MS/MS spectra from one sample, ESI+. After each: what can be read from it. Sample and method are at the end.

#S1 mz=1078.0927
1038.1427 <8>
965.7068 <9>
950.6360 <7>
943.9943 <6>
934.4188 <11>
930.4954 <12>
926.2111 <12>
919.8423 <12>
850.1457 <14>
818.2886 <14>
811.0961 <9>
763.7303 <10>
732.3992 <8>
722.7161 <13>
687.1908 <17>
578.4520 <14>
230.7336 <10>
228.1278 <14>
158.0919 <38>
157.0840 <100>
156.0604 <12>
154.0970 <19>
Fragments with one fitting formula: 158.0919 C6H12N3O2+, 154.0970 C7H12N3O+. No confident formula. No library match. Eluted at 57 s.

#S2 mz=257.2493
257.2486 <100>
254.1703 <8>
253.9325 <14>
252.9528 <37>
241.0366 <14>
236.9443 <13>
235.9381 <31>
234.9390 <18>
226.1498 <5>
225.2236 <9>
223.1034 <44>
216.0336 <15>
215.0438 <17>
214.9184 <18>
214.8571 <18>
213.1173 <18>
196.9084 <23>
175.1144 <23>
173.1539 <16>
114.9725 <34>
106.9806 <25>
Ion formula probably C16H33O2+. Some main peaks are unassigned, so the spectrum may be mixed. Eluted at 92 s.

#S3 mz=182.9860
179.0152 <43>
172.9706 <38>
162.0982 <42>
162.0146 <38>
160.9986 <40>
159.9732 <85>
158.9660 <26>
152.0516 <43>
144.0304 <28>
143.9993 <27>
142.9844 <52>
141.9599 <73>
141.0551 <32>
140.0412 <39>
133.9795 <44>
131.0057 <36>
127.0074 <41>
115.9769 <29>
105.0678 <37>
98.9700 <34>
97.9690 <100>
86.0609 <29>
No confident formula. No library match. Eluted at 70 s.

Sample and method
Source: Homo sapiens
MS platform: maXis
Method: C18 reverse phase, ESI positive, maXis
Material: hand skin swab
Clinical group: healthy
Extract: ethanol-water (1:1)
Project: Trace detection of skin molecules on objects Volunteers 1-11 MS/MS Data
Tags: proteomics
